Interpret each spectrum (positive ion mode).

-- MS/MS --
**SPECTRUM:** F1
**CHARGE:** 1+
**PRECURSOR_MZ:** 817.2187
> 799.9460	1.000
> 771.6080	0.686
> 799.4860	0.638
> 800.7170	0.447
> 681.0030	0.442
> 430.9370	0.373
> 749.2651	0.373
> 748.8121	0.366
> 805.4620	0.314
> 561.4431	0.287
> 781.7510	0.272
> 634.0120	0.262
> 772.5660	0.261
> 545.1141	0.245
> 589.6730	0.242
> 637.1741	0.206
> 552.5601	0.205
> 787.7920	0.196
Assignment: Tentative composition C38H41O20+. Some main peaks are unassigned, so the spectrum may be mixed. tR 15.8 min.

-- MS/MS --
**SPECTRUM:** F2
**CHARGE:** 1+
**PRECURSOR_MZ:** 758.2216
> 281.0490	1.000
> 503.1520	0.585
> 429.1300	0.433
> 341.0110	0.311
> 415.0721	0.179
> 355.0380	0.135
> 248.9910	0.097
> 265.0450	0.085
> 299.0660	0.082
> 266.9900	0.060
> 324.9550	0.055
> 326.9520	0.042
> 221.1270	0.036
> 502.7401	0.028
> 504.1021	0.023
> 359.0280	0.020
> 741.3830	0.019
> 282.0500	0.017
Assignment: Likely siloxane background ion. This scan alone may not settle the call. Confidence 0.93. tR 15.8 min.

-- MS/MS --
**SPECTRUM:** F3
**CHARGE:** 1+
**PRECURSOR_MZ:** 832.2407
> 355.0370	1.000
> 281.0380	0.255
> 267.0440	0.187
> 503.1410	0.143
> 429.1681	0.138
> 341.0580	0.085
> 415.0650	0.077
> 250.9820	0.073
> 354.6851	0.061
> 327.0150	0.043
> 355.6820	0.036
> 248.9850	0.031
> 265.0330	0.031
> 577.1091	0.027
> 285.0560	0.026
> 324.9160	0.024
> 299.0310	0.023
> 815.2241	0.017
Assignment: Likely siloxane background ion. This scan alone may not settle the call. Confidence 0.93. tR 15.9 min.

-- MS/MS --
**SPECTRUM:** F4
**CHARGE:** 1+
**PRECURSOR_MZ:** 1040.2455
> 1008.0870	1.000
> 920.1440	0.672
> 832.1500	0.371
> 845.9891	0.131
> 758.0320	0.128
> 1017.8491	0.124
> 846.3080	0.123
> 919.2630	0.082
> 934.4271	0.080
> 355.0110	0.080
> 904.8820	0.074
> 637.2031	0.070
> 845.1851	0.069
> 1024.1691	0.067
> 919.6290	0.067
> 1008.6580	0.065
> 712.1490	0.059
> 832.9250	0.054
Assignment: Likely siloxane background ion. This scan alone may not settle the call. Confidence 0.93. tR 15.9 min.

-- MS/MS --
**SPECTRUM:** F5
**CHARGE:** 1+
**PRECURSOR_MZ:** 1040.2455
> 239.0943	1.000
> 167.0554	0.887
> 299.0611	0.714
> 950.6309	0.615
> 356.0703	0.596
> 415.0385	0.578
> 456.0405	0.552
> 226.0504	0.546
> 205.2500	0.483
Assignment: Likely siloxane background ion. This scan alone may not settle the call. Confidence 0.93. tR 15.9 min.

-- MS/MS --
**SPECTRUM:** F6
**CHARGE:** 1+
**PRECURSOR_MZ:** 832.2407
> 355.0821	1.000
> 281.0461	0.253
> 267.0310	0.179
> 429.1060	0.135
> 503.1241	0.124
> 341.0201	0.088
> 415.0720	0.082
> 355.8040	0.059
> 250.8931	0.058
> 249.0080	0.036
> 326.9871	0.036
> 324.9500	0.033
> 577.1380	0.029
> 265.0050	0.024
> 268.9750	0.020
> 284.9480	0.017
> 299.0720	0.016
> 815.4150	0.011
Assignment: Likely siloxane background ion. This scan alone may not settle the call. Confidence 0.93. tR 16.0 min.

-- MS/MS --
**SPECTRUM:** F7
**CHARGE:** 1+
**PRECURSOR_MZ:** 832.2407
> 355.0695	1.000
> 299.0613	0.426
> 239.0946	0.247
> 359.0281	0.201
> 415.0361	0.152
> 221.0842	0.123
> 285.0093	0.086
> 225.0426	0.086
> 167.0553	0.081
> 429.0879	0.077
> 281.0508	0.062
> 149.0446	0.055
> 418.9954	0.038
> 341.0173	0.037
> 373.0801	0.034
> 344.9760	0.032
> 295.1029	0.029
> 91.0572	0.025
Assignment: Likely siloxane background ion. Confidence 0.95. tR 16.0 min.

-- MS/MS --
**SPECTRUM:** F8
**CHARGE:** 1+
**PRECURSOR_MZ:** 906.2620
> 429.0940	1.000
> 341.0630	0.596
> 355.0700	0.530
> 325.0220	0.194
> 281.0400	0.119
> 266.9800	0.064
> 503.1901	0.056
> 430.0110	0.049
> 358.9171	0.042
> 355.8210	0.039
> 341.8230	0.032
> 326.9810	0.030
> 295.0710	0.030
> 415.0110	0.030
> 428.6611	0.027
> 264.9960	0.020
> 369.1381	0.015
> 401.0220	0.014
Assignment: Likely siloxane background ion. This scan alone may not settle the call. Confidence 0.93. tR 16.0 min.

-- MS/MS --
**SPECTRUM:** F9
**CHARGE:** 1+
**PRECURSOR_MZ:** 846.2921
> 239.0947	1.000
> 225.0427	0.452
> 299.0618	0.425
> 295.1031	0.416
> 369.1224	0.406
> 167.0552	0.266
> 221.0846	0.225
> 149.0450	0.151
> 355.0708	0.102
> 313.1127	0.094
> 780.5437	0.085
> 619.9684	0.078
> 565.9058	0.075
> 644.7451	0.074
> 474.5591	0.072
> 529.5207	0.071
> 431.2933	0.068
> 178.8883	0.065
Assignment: Likely siloxane background ion. Confidence 0.95. tR 16.1 min.

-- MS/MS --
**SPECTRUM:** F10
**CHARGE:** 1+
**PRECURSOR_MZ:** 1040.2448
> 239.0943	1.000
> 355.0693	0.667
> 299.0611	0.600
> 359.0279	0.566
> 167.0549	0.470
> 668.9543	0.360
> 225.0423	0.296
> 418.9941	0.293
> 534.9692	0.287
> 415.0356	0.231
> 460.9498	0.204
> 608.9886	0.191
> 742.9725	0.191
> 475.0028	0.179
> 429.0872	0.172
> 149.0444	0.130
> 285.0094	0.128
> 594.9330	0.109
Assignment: Likely siloxane background ion. Confidence 0.95. tR 16.1 min.

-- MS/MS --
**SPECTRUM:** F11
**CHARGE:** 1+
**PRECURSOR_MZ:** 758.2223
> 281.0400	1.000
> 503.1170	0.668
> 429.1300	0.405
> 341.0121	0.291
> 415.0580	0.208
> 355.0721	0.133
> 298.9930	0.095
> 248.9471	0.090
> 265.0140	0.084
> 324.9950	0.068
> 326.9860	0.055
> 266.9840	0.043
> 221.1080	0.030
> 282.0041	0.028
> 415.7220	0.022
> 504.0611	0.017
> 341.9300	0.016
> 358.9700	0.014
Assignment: Likely siloxane background ion. This scan alone may not settle the call. Confidence 0.93. tR 16.1 min.

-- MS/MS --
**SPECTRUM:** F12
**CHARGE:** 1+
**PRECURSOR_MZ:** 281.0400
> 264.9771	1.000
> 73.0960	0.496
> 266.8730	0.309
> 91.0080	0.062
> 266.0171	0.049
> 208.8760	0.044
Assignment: Likely inorganic or metal-containing ion. Confidence 0.65. tR 16.1 min.

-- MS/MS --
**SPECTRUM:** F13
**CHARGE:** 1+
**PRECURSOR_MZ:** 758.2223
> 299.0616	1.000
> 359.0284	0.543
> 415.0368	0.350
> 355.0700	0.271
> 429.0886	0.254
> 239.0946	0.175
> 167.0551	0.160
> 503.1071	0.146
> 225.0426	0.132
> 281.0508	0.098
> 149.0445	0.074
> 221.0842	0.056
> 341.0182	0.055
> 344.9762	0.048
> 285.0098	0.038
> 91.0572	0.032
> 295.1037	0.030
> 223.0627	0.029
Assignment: Likely siloxane background ion. Confidence 0.95. tR 16.1 min.

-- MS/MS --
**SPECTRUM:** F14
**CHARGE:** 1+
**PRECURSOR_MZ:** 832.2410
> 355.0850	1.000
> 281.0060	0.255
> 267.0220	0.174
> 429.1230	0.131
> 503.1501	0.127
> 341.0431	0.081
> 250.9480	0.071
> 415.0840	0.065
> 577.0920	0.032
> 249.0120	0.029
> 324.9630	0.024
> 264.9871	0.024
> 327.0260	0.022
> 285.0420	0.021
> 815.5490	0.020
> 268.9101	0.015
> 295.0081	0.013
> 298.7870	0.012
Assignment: Likely siloxane background ion. This scan alone may not settle the call. Confidence 0.93. tR 16.1 min.

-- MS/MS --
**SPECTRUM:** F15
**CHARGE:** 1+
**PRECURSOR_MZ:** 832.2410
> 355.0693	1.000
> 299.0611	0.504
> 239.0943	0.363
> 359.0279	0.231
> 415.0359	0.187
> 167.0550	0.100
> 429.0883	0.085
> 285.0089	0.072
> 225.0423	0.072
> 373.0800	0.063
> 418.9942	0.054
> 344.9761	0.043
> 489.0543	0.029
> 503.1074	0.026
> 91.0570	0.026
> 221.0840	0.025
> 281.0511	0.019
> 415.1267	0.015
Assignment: Likely siloxane background ion. Confidence 0.95. tR 16.1 min.

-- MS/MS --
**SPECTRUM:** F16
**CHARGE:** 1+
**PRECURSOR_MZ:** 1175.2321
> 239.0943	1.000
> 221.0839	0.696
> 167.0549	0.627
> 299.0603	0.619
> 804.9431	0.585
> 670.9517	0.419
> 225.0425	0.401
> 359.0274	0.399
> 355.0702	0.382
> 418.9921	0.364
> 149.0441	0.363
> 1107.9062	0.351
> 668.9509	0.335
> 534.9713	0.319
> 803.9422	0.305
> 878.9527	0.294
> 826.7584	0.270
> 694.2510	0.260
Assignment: Low-mass fragments fit 149.0441 C5H9O5+. No formula scored well. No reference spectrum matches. tR 16.1 min.

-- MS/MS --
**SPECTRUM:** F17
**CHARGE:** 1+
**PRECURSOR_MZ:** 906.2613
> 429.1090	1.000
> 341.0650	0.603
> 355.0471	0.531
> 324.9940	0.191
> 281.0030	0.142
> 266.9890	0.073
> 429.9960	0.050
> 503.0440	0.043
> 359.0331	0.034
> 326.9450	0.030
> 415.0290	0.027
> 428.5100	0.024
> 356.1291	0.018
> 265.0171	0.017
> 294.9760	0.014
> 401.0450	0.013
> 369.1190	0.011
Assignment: Likely siloxane background ion. This scan alone may not settle the call. Confidence 0.93. tR 16.2 min.

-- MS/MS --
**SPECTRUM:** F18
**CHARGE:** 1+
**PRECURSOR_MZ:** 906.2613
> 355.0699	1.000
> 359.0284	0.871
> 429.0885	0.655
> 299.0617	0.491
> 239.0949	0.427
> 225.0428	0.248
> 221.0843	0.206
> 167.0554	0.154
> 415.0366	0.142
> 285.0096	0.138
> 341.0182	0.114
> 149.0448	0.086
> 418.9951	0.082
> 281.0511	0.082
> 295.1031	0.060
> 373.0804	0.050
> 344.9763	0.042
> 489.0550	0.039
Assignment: Likely siloxane background ion. Confidence 0.95. tR 16.2 min.

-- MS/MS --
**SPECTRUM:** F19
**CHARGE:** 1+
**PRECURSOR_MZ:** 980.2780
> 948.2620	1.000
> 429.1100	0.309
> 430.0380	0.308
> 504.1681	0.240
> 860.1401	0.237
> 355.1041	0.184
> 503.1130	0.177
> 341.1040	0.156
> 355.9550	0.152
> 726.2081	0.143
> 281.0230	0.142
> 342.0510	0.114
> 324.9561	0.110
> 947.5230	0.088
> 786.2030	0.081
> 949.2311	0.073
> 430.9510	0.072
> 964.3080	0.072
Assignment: Likely siloxane background ion. This scan alone may not settle the call. Confidence 0.93. tR 16.2 min.

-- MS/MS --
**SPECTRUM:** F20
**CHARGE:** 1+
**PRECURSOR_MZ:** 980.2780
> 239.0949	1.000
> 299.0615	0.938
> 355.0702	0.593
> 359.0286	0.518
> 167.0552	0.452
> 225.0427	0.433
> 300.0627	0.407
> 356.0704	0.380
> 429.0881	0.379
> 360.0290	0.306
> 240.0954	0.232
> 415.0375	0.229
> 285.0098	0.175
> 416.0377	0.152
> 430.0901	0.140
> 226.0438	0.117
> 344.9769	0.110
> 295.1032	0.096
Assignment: Likely siloxane background ion. Confidence 0.95. tR 16.2 min.

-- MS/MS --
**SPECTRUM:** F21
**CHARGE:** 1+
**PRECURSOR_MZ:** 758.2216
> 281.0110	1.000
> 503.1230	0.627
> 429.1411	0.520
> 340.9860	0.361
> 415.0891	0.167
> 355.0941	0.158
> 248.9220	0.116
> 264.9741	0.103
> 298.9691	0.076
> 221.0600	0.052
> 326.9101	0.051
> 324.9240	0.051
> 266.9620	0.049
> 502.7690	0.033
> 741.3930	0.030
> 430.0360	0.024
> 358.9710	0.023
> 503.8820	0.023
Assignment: Likely siloxane background ion. This scan alone may not settle the call. Confidence 0.93. tR 16.2 min.

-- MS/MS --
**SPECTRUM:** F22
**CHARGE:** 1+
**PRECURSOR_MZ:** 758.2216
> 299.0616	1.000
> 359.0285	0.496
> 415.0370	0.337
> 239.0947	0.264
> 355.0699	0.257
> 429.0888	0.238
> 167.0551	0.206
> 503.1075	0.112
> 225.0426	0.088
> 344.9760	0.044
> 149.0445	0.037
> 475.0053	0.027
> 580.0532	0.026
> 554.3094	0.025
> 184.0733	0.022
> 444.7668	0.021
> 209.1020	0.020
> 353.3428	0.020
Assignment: Likely siloxane background ion. Confidence 0.95. tR 16.2 min.

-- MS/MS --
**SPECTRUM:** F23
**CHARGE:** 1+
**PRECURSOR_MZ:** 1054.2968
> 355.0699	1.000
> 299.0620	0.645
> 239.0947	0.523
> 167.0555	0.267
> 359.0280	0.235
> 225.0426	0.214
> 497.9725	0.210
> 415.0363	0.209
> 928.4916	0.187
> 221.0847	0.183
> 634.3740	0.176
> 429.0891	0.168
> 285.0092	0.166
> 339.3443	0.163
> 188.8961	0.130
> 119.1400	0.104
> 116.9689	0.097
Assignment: Likely siloxane background ion. Confidence 0.95. tR 16.3 min.

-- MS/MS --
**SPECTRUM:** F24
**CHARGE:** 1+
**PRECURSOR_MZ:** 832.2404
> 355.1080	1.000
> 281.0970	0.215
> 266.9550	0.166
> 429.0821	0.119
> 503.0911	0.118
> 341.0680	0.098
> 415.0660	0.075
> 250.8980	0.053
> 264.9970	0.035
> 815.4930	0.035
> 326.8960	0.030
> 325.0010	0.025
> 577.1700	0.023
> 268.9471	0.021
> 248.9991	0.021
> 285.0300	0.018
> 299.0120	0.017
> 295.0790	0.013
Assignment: Likely siloxane background ion. This scan alone may not settle the call. Confidence 0.93. tR 16.3 min.

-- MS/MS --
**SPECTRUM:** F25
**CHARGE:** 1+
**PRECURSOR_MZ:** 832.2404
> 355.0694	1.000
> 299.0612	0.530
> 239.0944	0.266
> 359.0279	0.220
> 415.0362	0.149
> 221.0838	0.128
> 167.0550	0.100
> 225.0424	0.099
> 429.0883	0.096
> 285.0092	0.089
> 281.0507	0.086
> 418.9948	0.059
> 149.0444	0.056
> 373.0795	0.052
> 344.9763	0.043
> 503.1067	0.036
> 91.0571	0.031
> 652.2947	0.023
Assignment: Likely siloxane background ion. Confidence 0.95. tR 16.3 min.

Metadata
Source: Komagataella phaffii
Instrument: Orbitrap ID-X
Material: yeast cells
Method: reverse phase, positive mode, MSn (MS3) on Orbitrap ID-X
Data set: Komagataella phaffii lipids RP IDX
Repository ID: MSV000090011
